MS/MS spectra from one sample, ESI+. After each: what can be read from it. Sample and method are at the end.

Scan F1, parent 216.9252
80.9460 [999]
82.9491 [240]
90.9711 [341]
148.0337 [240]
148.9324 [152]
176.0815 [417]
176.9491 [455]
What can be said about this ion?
Likely salt cluster ion: C2O2ClF3Na3+. This scan alone may not settle the call. Retention time: 13.4 min.

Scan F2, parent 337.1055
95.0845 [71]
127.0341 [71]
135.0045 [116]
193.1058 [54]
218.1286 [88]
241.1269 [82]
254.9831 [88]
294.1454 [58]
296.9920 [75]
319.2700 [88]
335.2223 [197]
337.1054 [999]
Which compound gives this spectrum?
Best ion formula, uncertain: C18H18NaO5+. Retention time: 13.1 min.

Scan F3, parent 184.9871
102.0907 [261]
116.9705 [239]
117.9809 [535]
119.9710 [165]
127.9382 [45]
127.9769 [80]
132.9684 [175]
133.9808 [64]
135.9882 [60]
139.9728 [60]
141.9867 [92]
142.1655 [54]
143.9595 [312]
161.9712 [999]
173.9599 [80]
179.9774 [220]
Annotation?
Reads as inorganic or metal-containing ion. Retention time: 13.4 min.

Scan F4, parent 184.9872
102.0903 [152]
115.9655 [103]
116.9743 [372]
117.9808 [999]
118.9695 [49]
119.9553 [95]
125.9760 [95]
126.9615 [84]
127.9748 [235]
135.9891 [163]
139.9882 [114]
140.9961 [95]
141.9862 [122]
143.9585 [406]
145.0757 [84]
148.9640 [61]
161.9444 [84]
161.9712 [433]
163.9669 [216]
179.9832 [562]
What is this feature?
Reads as inorganic or metal-containing ion. Retention time: 13.9 min.

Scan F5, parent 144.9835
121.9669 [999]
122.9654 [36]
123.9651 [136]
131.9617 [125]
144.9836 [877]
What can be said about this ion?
Reads as inorganic or metal-containing ion. Retention time: 14.1 min.

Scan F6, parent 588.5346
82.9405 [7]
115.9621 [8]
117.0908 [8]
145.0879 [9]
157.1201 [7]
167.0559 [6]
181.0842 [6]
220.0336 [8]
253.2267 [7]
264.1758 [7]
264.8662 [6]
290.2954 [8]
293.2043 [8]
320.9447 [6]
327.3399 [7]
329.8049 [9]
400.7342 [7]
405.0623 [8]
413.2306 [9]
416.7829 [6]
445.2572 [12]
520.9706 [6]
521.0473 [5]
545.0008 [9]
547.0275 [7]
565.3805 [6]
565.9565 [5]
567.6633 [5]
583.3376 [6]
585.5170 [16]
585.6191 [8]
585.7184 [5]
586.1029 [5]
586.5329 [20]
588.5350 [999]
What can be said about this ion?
Ion formula C36H71NNaO3+; adduct and structure open. Another ion of the same compound would help confirm this. Retention time: 13.1 min.

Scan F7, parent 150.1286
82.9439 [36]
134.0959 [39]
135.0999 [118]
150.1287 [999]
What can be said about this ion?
Best ion formula, uncertain: C10H16N+. This scan alone may not settle the call. Retention time: 13.0 min.

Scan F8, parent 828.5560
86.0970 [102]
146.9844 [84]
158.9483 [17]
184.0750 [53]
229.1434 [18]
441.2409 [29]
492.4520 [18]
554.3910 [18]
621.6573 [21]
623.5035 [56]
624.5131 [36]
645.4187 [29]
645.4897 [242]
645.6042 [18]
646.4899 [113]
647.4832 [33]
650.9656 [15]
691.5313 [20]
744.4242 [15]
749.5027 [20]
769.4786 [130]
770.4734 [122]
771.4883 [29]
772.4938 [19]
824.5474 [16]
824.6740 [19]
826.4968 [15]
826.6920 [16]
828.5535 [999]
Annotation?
Ion formula C46H80NNaO8P+; adduct and structure open. Class: Glycerophospholipids. Retention time: 13.7 min.
Assigned peaks: 828.5535 = C46H80NNaO8P+ (precursor); 772.4938 = C42H72NNaO8P+ (C4H8 lost); 770.4734 = C42H70NNaO8P+ (C4H10 lost); 769.4786 = C43H71NaO8P+ (C3H9N lost); 645.6042 = C44H78NaO+ (C2H2NO7P lost); 158.9483 = C4O5P+; 146.9844 = C4H4O4P+; 86.0970 = C5H12N+

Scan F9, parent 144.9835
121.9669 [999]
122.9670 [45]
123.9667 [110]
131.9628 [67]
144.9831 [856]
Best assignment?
Reads as inorganic or metal-containing ion. This scan alone may not settle the call. Retention time: 13.0 min.

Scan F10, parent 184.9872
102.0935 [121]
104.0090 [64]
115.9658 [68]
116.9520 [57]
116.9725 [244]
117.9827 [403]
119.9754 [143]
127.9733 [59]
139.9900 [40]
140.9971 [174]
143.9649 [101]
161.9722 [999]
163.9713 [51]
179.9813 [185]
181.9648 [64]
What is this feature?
Reads as inorganic or metal-containing ion. Retention time: 13.4 min.

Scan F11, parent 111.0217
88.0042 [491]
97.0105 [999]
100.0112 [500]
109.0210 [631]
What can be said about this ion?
Best ion formula, uncertain: C2H8O3P+. This scan alone may not settle the call. Some main peaks are unassigned, so the spectrum may be mixed. Retention time: 13.5 min.

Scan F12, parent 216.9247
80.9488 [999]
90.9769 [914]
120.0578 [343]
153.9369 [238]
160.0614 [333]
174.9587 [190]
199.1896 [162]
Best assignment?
Likely salt cluster ion: C2O2ClF3Na3+. This scan alone may not settle the call. Retention time: 14.0 min.

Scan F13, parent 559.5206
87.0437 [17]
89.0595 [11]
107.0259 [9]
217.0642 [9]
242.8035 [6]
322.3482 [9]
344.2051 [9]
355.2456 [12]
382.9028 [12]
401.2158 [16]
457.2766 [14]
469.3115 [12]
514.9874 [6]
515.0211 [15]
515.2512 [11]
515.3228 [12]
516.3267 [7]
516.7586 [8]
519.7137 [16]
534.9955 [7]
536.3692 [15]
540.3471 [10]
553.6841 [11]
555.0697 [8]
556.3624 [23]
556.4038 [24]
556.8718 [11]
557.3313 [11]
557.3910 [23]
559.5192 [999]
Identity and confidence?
Low-mass fragments fit 89.0595 C4H9O2+, 87.0437 C4H7O2+. Possible markers: 89.0595 (polyethylene glycol unit). No formula scored well. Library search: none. Retention time: 13.2 min.

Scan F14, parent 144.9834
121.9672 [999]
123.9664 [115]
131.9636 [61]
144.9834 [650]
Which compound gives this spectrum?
Reads as inorganic or metal-containing ion. Retention time: 13.5 min.

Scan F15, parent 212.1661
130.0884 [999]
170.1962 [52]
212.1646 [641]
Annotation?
[M+H]+ of C12H21NO2; best candidate, uncertain: 1-(cyclohexylamino)cyclopentane-1-carboxylic acid, O=C(O)C1(NC2CCCCC2)CCCC1. Retention time: 13.7 min.
Assigned peaks: 212.1646 = C12H22NO2+ (precursor); 130.0884 = C6H12NO2+ (C6H10 lost)
Chance of each structure for C12H21NO2 [M+H]+: 1-(cyclohexylamino)cyclopentane-1-carboxylic acid, O=C(O)C1(NC2CCCCC2)CCCC1 (0.50); cyclohexyl piperidine-2-carboxylate, O=C(OC1CCCCC1)C1CCCCN1 (0.04); something else (0.46)

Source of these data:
Species: Mus musculus
MS platform: Bruker impact HD (Q-TOF)
This injection: time: embryonic day 17.5; material: maternal brain
Study: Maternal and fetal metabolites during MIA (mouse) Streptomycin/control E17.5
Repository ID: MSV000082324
